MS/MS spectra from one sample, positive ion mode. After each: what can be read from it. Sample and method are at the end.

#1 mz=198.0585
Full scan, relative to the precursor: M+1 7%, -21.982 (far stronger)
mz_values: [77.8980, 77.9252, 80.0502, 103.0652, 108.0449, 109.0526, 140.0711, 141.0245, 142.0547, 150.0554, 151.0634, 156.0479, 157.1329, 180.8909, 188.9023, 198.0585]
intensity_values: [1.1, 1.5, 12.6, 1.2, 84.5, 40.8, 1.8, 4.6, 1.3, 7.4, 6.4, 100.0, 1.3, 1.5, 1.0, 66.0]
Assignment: Ion formula C9H12NO2S+; adduct and structure open. A better scan would help confirm this. Retention 3.7 min.
Peak formulas, by exact mass: m/z 80.0502 C5H6N+; m/z 108.0449 C6H6NO+ (loss of C3H6OS); m/z 109.0526 C6H7NO+•; m/z 150.0554 C8H8NO2+ (loss of CH4S); m/z 156.0479 C7H10NOS+ (loss of C2H2O); m/z 198.0585 C9H12NO2S+ (precursor)

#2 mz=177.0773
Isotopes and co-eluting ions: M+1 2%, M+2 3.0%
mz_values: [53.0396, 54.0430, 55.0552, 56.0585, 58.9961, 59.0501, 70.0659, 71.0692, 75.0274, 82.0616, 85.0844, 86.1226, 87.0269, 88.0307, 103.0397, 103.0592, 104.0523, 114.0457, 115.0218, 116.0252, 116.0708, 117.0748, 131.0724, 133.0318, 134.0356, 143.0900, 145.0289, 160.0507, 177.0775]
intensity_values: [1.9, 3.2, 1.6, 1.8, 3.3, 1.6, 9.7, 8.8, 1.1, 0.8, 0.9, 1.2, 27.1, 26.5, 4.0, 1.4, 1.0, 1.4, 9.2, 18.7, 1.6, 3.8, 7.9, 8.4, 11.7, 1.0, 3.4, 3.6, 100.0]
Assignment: Tentative composition C7H14NO2S+. The selected precursor is its M+1 isotope peak. Retention 3.7 min.

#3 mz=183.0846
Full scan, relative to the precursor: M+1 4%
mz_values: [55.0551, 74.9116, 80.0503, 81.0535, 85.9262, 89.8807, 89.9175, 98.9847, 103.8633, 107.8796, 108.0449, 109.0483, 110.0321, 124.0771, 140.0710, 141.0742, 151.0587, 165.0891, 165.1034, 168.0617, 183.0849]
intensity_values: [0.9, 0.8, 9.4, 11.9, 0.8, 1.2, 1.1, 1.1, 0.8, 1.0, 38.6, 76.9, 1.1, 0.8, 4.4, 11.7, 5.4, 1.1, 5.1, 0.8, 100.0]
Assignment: Tentative composition C9H12NO3+. The selected precursor is its M+1 isotope peak. Retention 3.7 min.

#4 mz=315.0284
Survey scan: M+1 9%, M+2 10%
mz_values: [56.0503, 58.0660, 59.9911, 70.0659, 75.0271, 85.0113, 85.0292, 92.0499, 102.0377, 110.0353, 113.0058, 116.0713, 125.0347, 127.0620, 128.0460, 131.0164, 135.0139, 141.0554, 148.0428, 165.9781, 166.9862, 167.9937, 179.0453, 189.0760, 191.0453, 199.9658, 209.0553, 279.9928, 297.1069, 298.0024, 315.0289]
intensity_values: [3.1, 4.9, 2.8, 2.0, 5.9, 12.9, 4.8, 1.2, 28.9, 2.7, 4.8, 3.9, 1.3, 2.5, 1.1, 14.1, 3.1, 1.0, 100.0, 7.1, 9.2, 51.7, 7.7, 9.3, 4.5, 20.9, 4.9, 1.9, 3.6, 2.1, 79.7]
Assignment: Formula candidates: C11H11N2O7S+ (93% of fragment height). The first would be C11H10N2O7S as [M+H]+. If C11H11N2O7S+: peaks explained: 209.0553 C9H9N2O4+, 191.0453 C9H7N2O3+, 179.0453 C8H7N2O3+, 131.0164 C5H7O2S+, 113.0058 C5H5OS+, 85.0292 C4H5O2+, 85.0113 C4H5S+, 75.0271 C3H7S+. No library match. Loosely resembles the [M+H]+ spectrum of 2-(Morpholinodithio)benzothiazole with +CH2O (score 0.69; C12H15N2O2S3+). Retention 3.7 min.

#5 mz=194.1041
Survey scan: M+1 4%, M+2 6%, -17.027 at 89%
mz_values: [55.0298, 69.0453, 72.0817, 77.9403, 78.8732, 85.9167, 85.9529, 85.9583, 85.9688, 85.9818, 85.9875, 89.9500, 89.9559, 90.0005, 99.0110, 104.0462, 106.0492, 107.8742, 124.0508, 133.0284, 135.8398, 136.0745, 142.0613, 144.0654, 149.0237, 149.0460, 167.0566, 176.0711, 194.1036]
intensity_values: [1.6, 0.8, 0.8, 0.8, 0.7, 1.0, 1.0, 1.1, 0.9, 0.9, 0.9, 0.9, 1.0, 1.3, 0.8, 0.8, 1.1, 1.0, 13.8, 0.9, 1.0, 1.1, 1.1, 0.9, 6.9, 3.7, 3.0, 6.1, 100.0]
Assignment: Tentative composition C8H12N5O+. Retention 4.3 min.
Candidates for C8H11N5O [M+H]+, with the chance of each: CN(C)c1nc(O)c2c(ncn2C)n1 0.40; not listed 0.60
Peak formulas, by exact mass: m/z 55.0298 C2H3N2+; m/z 69.0453 C3H5N2+; m/z 72.0817 C4H10N+; m/z 124.0508 C5H6N3O+ (loss of C3H6N2); m/z 149.0460 C6H5N4O+ (loss of C2H7N); m/z 194.1036 C8H12N5O+ (precursor)

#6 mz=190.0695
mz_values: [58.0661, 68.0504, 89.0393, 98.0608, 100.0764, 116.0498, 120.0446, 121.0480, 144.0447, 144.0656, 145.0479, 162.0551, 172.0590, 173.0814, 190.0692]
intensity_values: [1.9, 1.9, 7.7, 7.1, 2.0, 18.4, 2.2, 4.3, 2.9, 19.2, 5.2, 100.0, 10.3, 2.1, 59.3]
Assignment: Fragments with one fitting formula: 144.0656 C6H10NO3+, 116.0498 C8H6N+, 89.0393 C7H5+. Formula: undetermined. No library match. The spectrum may be mixed. Retention 4.5 min.

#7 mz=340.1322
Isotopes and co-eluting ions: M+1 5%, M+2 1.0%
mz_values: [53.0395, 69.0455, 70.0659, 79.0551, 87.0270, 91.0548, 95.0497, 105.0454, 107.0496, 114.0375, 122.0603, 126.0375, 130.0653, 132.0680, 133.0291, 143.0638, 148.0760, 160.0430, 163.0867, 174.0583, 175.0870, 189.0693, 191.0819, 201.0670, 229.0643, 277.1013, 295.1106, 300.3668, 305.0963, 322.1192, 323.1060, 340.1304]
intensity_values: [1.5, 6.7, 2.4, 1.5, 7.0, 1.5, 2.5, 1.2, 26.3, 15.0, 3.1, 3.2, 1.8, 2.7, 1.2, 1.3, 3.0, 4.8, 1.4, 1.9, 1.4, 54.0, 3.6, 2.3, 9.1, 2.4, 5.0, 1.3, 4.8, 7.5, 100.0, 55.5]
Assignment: Tentatively CC1(C)SC(CNC(=O)C(N)c2ccc(O)cc2)NC1C(=O)O or a related isomer (C15H21N3O4S, [M+H]+). Class: Carboxylic acids and derivatives. Retention 4.6 min.
Candidates for C15H21N3O4S [M+H]+, with the chance of each: CC1(C)SC(CNC(=O)C(N)c2ccc(O)cc2)NC1C(=O)O 0.38; not listed 0.62
Peak formulas, by exact mass: m/z 69.0455 C3H5N2+; m/z 87.0270 C4H7S+; m/z 107.0496 C7H7O+; m/z 114.0375 C5H8NS+; m/z 160.0430 C6H10NO2S+; m/z 189.0693 C7H13N2O2S+; m/z 229.0643 C9H13N2O3S+; m/z 295.1106 C14H19N2O3S+ (loss of CH3NO); m/z 305.0963 C15H17N2O3S+ (loss of H2O + NH3); m/z 323.1060 C15H19N2O4S+ (loss of NH3); m/z 340.1304 C15H22N3O4S+ (precursor)

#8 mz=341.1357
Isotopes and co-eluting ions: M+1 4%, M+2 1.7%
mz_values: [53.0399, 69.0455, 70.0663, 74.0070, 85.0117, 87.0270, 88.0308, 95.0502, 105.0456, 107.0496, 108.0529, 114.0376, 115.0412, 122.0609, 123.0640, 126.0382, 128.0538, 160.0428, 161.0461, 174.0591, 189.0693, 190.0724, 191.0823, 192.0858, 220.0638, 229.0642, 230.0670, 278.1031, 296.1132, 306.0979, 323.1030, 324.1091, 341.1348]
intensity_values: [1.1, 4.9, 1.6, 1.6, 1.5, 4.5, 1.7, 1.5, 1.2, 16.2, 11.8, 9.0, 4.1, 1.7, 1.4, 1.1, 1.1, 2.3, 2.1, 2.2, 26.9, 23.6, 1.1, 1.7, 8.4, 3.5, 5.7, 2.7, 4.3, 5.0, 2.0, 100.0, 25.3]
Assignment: Mass differences fit NH3 to 324.1091. Formula candidates: C16H25N2O2S2+ (86% of fragment height). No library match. Retention 4.9 min.

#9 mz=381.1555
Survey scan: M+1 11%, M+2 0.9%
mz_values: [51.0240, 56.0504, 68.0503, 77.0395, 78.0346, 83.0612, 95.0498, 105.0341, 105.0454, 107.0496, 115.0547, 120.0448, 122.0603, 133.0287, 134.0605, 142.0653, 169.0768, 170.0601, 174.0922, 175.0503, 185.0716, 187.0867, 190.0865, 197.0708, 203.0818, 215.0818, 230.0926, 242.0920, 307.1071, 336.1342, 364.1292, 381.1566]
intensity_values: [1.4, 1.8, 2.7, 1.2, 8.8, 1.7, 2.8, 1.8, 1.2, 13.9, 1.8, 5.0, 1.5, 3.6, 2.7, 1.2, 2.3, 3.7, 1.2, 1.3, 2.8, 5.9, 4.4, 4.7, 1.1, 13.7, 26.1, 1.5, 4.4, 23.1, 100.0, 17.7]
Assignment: C20H21N4O4+; most likely C20H20N4O4 as [M+H]+. No structure assigned. Retention 5.0 min.
Peak formulas, by exact mass: m/z 78.0346 C5H4N+; m/z 107.0496 C7H7O+; m/z 120.0448 C7H6NO+; m/z 187.0867 C11H11N2O+; m/z 190.0865 C11H12NO2+; m/z 197.0708 C12H9N2O+; m/z 215.0818 C12H11N2O2+; m/z 230.0926 C12H12N3O2+; m/z 307.1071 C18H15N2O3+ (loss of C2H6N2O); m/z 336.1342 C19H18N3O3+ (loss of CH3NO); m/z 364.1292 C20H18N3O4+ (loss of NH3); m/z 381.1566 C20H21N4O4+ (precursor)

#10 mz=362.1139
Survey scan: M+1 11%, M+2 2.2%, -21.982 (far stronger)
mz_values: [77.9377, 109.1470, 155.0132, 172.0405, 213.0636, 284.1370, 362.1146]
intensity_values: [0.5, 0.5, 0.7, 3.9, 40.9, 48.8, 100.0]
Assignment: Tentatively CC1(C)SC(CNC(=O)C(N)c2ccc(O)cc2)NC1C(=O)O (C15H21N3O4S, [M+Na]+). Retention 5.0 min.
Candidates for C15H21N3O4S [M+Na]+, with the chance of each: CC1(C)SC(CNC(=O)C(N)c2ccc(O)cc2)NC1C(=O)O 0.56; not listed 0.44
Peak formulas, by exact mass: m/z 213.0636 C10H10N2NaO2+; m/z 284.1370 C14H19N3NaO2+ (loss of CH2O2S); m/z 362.1146 C15H21N3NaO4S+ (precursor)

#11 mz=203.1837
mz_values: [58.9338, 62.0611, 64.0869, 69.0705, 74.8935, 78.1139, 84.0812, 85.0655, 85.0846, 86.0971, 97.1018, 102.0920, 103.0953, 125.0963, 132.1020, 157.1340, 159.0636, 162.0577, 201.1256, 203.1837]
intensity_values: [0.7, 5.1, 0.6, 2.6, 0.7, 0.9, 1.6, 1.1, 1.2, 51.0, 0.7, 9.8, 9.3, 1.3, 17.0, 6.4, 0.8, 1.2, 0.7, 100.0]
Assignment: Tentatively 4-Hydroxy-1-(2-hydroxyethyl)-2,2,6,6-tetramethylpiperidine, CC1(C)CC(O)CC(C)(C)N1CCO (C11H23NO2, [M+H]+). The selected precursor is its M+1 isotope peak. The spectrum may be mixed. Retention 5.0 min.

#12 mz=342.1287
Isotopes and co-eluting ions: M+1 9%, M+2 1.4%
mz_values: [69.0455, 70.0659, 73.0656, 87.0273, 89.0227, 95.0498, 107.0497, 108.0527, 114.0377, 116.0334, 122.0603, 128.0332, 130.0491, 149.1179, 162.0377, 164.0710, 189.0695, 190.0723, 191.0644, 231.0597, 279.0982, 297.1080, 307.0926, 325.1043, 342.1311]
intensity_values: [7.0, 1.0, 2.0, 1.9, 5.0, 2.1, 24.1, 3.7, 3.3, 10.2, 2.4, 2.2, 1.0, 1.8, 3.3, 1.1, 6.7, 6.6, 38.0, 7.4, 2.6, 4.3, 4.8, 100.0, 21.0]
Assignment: Mass differences fit NH3 to 325.1043. Fragments with one fitting formula: 116.0334 C4H6NO3+, 89.0227 C3H5O3+, 69.0455 C3H5N2+. Formula: undetermined. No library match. Retention 5.0 min.

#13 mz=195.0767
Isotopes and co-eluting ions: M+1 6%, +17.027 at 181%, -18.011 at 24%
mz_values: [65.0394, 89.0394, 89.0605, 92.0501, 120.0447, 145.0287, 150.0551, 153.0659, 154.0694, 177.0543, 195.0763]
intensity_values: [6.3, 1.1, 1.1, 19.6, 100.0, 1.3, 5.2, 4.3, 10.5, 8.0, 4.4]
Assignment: Tentatively 4-Aminohippuric acid, Nc1ccc(C(=O)NCC(=O)O)cc1 (C9H10N2O3, [M+H]+). Retention 5.1 min.
Candidates for C9H10N2O3 [M+H]+, with the chance of each: 4-Aminohippuric acid, Nc1ccc(C(=O)NCC(=O)O)cc1 0.68; 2-Aminohippuric acid, Nc1ccccc1C(=O)NCC(=O)O 0.03; not listed 0.29
Peak formulas, by exact mass: m/z 65.0394 C5H5+; m/z 92.0501 C6H6N+; m/z 120.0447 C7H6NO+ (loss of C2H5NO2); m/z 150.0551 C8H8NO2+ (loss of CH3NO); m/z 153.0659 C7H9N2O2+ (loss of C2H2O); m/z 195.0763 C9H11N2O3+ (precursor)

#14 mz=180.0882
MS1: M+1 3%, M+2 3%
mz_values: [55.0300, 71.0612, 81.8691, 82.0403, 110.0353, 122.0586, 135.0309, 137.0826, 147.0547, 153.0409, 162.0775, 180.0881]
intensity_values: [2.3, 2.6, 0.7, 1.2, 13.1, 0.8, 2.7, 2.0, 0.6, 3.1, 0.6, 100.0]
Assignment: Tentatively CN(C)c1nc2nc[nH]c2c(=O)[nH]1 (C7H9N5O, [M+H]+). Class: Imidazopyrimidines. Retention 5.1 min.
Candidates for C7H9N5O [M+H]+, with the chance of each: CN(C)c1nc2nc[nH]c2c(=O)[nH]1 0.63; not listed 0.37
Peak formulas, by exact mass: m/z 55.0300 C2H3N2+; m/z 71.0612 C3H7N2+; m/z 82.0403 C3H4N3+ (loss of C4H6N2O); m/z 110.0353 C4H4N3O+ (loss of C3H6N2); m/z 135.0309 C5H3N4O+ (loss of C2H7N); m/z 137.0826 C6H9N4+ (loss of HNCO); m/z 162.0775 C7H8N5+ (loss of H2O); m/z 180.0881 C7H10N5O+ (precursor)

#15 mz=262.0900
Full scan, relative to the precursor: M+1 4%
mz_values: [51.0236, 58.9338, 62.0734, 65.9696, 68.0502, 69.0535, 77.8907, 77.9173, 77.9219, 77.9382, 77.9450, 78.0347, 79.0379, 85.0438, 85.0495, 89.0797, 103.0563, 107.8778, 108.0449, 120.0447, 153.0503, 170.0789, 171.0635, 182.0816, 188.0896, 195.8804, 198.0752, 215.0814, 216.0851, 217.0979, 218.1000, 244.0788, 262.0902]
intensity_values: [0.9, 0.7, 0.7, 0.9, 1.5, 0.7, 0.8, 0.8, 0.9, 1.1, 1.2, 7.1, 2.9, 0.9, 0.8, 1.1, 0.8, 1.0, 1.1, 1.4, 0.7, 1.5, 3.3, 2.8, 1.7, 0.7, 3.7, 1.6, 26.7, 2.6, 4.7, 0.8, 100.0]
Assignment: Tentative composition C8H17NNaO7+. Retention 5.2 min.
Peak formulas, by exact mass: m/z 68.0502 C4H6N+; m/z 78.0347 C5H4N+; m/z 108.0449 C6H6NO+; m/z 120.0447 C7H6NO+; m/z 170.0789 C6H13NNaO3+ (loss of C2H4O4); m/z 171.0635 C6H12NaO4+ (loss of C2H5NO3); m/z 188.0896 C6H15NNaO4+ (loss of C2H2O3); m/z 198.0752 C7H13NNaO4+ (loss of CH2O2 + H2O); m/z 216.0851 C7H15NNaO5+ (loss of CH2O2); m/z 218.1000 C7H17NNaO5+ (loss of CO2); m/z 262.0902 C8H17NNaO7+ (precursor)

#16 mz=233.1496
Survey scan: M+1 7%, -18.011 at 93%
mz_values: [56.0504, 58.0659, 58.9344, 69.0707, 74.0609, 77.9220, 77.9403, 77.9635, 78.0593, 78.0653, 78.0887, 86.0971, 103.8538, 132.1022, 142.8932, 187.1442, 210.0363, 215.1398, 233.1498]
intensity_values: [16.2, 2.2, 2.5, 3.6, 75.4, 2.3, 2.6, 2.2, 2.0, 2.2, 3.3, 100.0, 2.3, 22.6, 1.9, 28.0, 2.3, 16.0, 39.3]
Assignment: C10H21N2O4+; most likely C10H20N2O4 as [M+H]+. No structure assigned. Class: Carboxylic acids and derivatives. Retention 5.2 min.
Candidates for C10H20N2O4 [M+H]+, with the chance of each: Threonylleucine, CC(C)CC(NC(=O)C(N)C(C)O)C(=O)O 0.30; Thr-Ile, CCC(C)C(NC(=O)C(N)C(C)O)C(=O)O 0.10; not listed 0.60
Peak formulas, by exact mass: m/z 56.0504 C3H6N+; m/z 74.0609 C3H8NO+; m/z 86.0971 C5H12N+; m/z 132.1022 C6H14NO2+; m/z 187.1442 C9H19N2O2+ (loss of CH2O2); m/z 215.1398 C10H19N2O3+ (loss of H2O); m/z 233.1498 C10H21N2O4+ (precursor)

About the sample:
Species: Homo sapiens
MS platform: Thermo Q Exactive HF hybrid Orbitrap
Time: infancy
Clinical group: not peanut allergic (tolerant)
Material: feces
Sample metadata: allergic infant: Tolerant infant; chromatography: HILIC; SeQuant ZIC-pHILIC (150 x 2.1 mm,5um)
Project: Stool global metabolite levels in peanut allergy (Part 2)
